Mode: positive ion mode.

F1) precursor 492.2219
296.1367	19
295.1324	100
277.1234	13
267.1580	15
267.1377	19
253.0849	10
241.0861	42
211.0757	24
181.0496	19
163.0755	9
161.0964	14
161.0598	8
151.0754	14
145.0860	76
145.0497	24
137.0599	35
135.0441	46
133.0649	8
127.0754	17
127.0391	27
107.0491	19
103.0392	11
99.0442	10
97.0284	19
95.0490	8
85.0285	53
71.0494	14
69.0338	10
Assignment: Candidate ion formulas, none certain: C25H34NO9+ 0.72. Top candidate: [M+NH4]+ of C25H30O9. Under C25H34NO9+: fragment formulas: 295.1324 C19H19O3+, 267.1580 C15H23O4+, 267.1377 C18H19O2+, 253.0849 C16H13O3+, 241.0861 C15H13O3+, 211.0757 C14H11O2+, 181.0496 C9H9O4+, 163.0755 C10H11O2+, 161.0964 C11H13O+, 161.0598 C10H9O2+, 151.0754 C9H11O2+, 145.0860 C7H13O3+, 145.0497 C6H9O4+, 137.0599 C8H9O2+, 135.0441 C8H7O2+, 133.0649 C9H9O+, 127.0754 C7H11O2+, 127.0391 C6H7O3+, 107.0491 C7H7O+, 103.0392 C4H7O3+, 99.0442 C5H7O2+, 97.0284 C5H5O2+, 95.0490 C6H7O+, 85.0285 C4H5O2+, 71.0494 C4H7O+, 69.0338 C4H5O+. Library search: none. tR 2.2 min.

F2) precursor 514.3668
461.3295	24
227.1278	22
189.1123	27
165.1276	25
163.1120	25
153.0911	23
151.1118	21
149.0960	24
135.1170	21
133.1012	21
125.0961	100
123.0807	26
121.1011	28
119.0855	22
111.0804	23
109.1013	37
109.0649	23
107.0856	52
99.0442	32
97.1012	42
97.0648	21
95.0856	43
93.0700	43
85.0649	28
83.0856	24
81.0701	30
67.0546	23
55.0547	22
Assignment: Fragments with one fitting formula: 165.1276 C11H17O+, 163.1120 C11H15O+, 151.1118 C10H15O+, 135.1170 C10H15+, 133.1012 C10H13+, 119.0855 C9H11+, 109.1013 C8H13+, 109.0649 C7H9O+, 107.0856 C8H11+, 99.0442 C5H7O2+, 97.1012 C7H13+, 95.0856 C7H11+, 93.0700 C7H9+, 85.0649 C5H9O+, 83.0856 C6H11+, 81.0701 C6H9+, 67.0546 C5H7+, 55.0547 C4H7+. Candidate ion formulas, none certain: C35H48NO2+ 0.43. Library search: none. tR 3.8 min.

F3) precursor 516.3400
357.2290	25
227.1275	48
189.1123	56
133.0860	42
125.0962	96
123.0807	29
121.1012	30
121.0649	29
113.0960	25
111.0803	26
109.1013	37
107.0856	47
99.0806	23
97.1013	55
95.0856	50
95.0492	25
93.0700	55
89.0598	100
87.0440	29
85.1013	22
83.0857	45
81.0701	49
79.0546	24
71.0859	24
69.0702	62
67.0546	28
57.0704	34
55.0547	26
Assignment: Fragments with one fitting formula: 121.0649 C8H9O+, 109.1013 C8H13+, 107.0856 C8H11+, 99.0806 C6H11O+, 97.1013 C7H13+, 95.0856 C7H11+, 93.0700 C7H9+, 89.0598 C4H9O2+, 87.0440 C4H7O2+, 85.1013 C6H13+, 83.0857 C6H11+, 81.0701 C6H9+, 79.0546 C6H7+, 71.0859 C5H11+, 69.0702 C5H9+, 67.0546 C5H7+, 57.0704 C4H9+, 55.0547 C4H7+. Commonly read as 89.0598 (polyethylene glycol unit), though other structures fit. No formula scored well. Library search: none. tR 4.1 min.

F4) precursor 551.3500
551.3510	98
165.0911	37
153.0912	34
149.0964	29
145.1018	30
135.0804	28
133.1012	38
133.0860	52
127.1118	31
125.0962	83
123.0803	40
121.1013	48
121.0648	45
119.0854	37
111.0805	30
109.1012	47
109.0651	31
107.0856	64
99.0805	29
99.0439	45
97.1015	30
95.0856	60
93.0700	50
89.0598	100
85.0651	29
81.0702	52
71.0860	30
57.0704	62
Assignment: Fragments with one fitting formula: 149.0964 C10H13O+, 145.1018 C11H13+, 133.1012 C10H13+, 119.0854 C9H11+, 109.1012 C8H13+, 109.0651 C7H9O+, 107.0856 C8H11+, 97.1015 C7H13+, 95.0856 C7H11+, 93.0700 C7H9+, 89.0598 C4H9O2+, 85.0651 C5H9O+, 81.0702 C6H9+, 71.0860 C5H11+, 57.0704 C4H9+. Commonly read as 89.0598 (polyethylene glycol unit), though other structures fit. No formula scored well. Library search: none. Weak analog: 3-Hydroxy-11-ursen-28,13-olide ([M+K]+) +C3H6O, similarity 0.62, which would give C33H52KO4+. tR 4.0 min.

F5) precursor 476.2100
345.0976	7	C18H17O7+
327.0870	10
279.1216	10	C15H19O5+
279.0850	23
262.1146	7
261.1114	100	C15H17O4+
249.1118	6	C14H17O4+
217.1230	59	C14H17O2+
215.1066	25	C14H15O2+
199.1119	86	C14H15O+
193.0495	62	C10H9O4+
189.1272	8	C13H17O+
183.0654	11	C9H11O4+
182.0268	10
181.0508	7
177.0547	13	C10H9O3+
171.1167	10	C13H15+
165.0544	34	C9H9O3+
163.0391	9	C9H7O3+
151.0390	85	C8H7O3+
140.0680	11
139.0384	7	C7H7O3+
130.1381	8
127.0391	8	C6H7O3+
123.0805	50
123.0438	31	C7H7O2+
111.0438	8	C6H7O2+
85.0284	9	C4H5O2+
Assignment: Ion formula probably C21H34NO11+. This scan alone may not settle the call. (p = 0.58). tR 1.5 min.
Ranked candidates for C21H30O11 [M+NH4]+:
- CC(C=CC1(O)C2(C)CC(OC3OC(CO)C(O)C(O)C3O)CC1(C)C(=O)O2)=CC(=O)O (0.08)
- CC(C=CC1(O)C2(C)CC(OCC3OC(O)C(O)C(O)C3O)CC1(C)C(=O)O2)=CC(=O)O (0.05)
- CC1C(OC2OC(CO)C(O)C(O)C2O)CCC2(C)C(O)c3ccoc3C(O)(C(=O)O)C12 (0.03)
- something else (0.84)

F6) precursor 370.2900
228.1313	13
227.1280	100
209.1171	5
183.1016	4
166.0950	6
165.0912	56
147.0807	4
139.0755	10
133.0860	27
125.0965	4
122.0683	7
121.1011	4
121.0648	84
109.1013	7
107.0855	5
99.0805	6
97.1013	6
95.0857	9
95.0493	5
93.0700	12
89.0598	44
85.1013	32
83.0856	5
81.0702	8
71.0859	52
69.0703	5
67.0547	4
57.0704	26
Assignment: Fragments with one fitting formula: 133.0860 C6H13O3+, 109.1013 C8H13+, 107.0855 C8H11+, 97.1013 C7H13+, 95.0857 C7H11+, 95.0493 C6H7O+, 93.0700 C7H9+, 89.0598 C4H9O2+, 85.1013 C6H13+, 83.0856 C6H11+, 81.0702 C6H9+, 71.0859 C5H11+, 69.0703 C5H9+, 57.0704 C4H9+. Commonly read as 133.0860 (polyethylene glycol unit), 89.0598 (polyethylene glycol unit), though other structures fit. No formula scored well. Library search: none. tR 4.5 min.

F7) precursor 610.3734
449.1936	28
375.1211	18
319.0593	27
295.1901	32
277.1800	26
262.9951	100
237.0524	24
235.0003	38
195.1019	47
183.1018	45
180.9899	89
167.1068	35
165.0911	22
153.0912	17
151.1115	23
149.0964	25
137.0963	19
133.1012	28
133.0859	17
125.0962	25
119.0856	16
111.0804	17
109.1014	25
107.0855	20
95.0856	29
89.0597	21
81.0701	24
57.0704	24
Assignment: Fragments with one fitting formula: 149.0964 C10H13O+, 137.0963 C9H13O+, 133.1012 C10H13+, 119.0856 C9H11+, 109.1014 C8H13+, 107.0855 C8H11+, 95.0856 C7H11+, 89.0597 C4H9O2+, 81.0701 C6H9+, 57.0704 C4H9+. Commonly read as 89.0597 (polyethylene glycol unit), though other structures fit. Candidate ion formulas, none certain: C29H57NO10P+ 0.27. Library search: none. tR 5.1 min.

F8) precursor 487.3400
487.3353	15
447.3466	12
314.2768	15
294.2142	23
293.2108	100	C18H29O3+
275.2006	13	C18H27O2+
155.1065	14	C9H15O2+
151.1118	56	C10H15O+
133.1010	15	C10H13+
125.0964	17
121.1013	13
119.0857	14	C9H11+
111.0805	23	C7H11O+
109.1013	21	C8H13+
107.0856	20	C8H11+
99.0805	18	C6H11O+
95.0856	37	C7H11+
95.0492	24	C6H7O+
93.0700	69	C7H9+
91.0543	16	C7H7+
89.0598	13
83.0857	15	C6H11+
81.0701	26	C6H9+
71.0858	25	C5H11+
69.0703	12	C5H9+
67.0546	15	C5H7+
59.0496	26	C3H7O+
57.0704	16	C4H9+
Assignment: Ion formula probably C30H47O5+. This scan alone may not settle the call. (p = 0.76). tR 4.2 min.

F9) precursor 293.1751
293.1742	51	C17H25O4+ precursor
275.2008	26
275.1649	20	C17H23O3+ (loss of H2O)
183.1017	29	C10H15O3+
165.0911	23	C10H13O2+
163.1118	25	C11H15O+
155.1067	20	C9H15O2+
153.0910	22	C9H13O2+
149.0962	44	C10H13O+
147.1170	32	C11H15+
145.1013	19	C11H13+
133.1012	23	C10H13+
127.1117	19	C8H15O+
125.0961	19
125.0598	35	C7H9O2+
123.0804	29
121.1013	19
119.0856	26	C9H11+
111.0805	22	C7H11O+
109.1013	19	C8H13+
109.0649	21	C7H9O+
107.0856	35	C8H11+
105.0700	22	C8H9+
99.0441	36	C5H7O2+
95.0856	100	C7H11+
93.0699	27	C7H9+
81.0700	28	C6H9+
71.0494	29	C4H7O+
Assignment: The ion is C17H25O4+. This scan alone may not settle the call. (p = 0.96). tR 3.1 min.

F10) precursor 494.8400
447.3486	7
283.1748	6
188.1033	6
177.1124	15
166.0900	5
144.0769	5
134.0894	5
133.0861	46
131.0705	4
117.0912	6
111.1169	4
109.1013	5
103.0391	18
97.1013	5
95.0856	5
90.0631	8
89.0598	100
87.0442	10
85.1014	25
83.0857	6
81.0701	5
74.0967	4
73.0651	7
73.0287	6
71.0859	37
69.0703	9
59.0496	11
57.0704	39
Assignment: Fragments with one fitting formula: 133.0861 C6H13O3+, 117.0912 C6H13O2+, 103.0391 C4H7O3+, 97.1013 C7H13+, 89.0598 C4H9O2+, 87.0442 C4H7O2+, 85.1014 C6H13+, 83.0857 C6H11+, 73.0651 C4H9O+, 73.0287 C3H5O2+, 71.0859 C5H11+, 69.0703 C5H9+, 59.0496 C3H7O+, 57.0704 C4H9+. Commonly read as 133.0861 (polyethylene glycol unit), 89.0598 (polyethylene glycol unit), though other structures fit. No formula scored well. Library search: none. tR 4.6 min.

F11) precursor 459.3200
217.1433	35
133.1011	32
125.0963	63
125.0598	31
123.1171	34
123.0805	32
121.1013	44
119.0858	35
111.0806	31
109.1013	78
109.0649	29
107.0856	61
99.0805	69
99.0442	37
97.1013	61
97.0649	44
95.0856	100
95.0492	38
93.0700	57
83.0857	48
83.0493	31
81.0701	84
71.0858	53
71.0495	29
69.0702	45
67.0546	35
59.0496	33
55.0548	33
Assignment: Fragments with one fitting formula: 133.1011 C10H13+, 125.0598 C7H9O2+, 123.1171 C9H15+, 119.0858 C9H11+, 111.0806 C7H11O+, 109.1013 C8H13+, 109.0649 C7H9O+, 107.0856 C8H11+, 99.0805 C6H11O+, 99.0442 C5H7O2+, 97.1013 C7H13+, 97.0649 C6H9O+, 95.0856 C7H11+, 95.0492 C6H7O+, 93.0700 C7H9+, 83.0857 C6H11+, 83.0493 C5H7O+, 81.0701 C6H9+, 71.0858 C5H11+, 71.0495 C4H7O+, 69.0702 C5H9+, 67.0546 C5H7+, 59.0496 C3H7O+, 55.0548 C4H7+. Candidate ion formulas, none certain: C27H43N2O4+ 0.17. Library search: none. tR 4.0 min.

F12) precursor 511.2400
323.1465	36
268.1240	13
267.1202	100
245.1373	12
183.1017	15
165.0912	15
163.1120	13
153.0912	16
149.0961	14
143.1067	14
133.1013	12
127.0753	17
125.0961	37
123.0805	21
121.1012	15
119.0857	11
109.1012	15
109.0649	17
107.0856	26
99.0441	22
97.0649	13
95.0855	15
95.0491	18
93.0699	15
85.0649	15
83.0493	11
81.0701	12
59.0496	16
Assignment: Fragments with one fitting formula: 163.1120 C11H15O+, 133.1013 C10H13+, 119.0857 C9H11+, 109.1012 C8H13+, 109.0649 C7H9O+, 107.0856 C8H11+, 99.0441 C5H7O2+, 97.0649 C6H9O+, 95.0855 C7H11+, 93.0699 C7H9+, 85.0649 C5H9O+, 83.0493 C5H7O+, 81.0701 C6H9+, 59.0496 C3H7O+. Candidate ion formulas, none certain: C23H35N4O9+ 0.08. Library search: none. tR 3.0 min.

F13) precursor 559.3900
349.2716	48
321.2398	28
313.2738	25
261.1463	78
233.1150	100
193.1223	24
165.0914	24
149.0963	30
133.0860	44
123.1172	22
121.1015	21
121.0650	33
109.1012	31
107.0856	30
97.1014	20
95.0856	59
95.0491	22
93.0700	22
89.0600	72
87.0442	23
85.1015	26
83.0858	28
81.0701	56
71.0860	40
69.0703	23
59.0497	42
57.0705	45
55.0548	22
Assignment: Fragments with one fitting formula: 149.0963 C10H13O+, 123.1172 C9H15+, 121.0650 C8H9O+, 109.1012 C8H13+, 107.0856 C8H11+, 97.1014 C7H13+, 95.0856 C7H11+, 93.0700 C7H9+, 89.0600 C4H9O2+, 87.0442 C4H7O2+, 85.1015 C6H13+, 83.0858 C6H11+, 81.0701 C6H9+, 71.0860 C5H11+, 69.0703 C5H9+, 59.0497 C3H7O+, 57.0705 C4H9+, 55.0548 C4H7+. Commonly read as 89.0600 (polyethylene glycol unit), though other structures fit. No formula scored well. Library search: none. tR 5.1 min.

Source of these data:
Sample origin: Homo sapiens
Mass spectrometer: Q Exactive
Extract: ethanol-water (9:1)
Method: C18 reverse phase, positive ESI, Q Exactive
Time: day 3
Material: oral cavity swab
Keywords: SEED, untargeted metabolomics, fecal
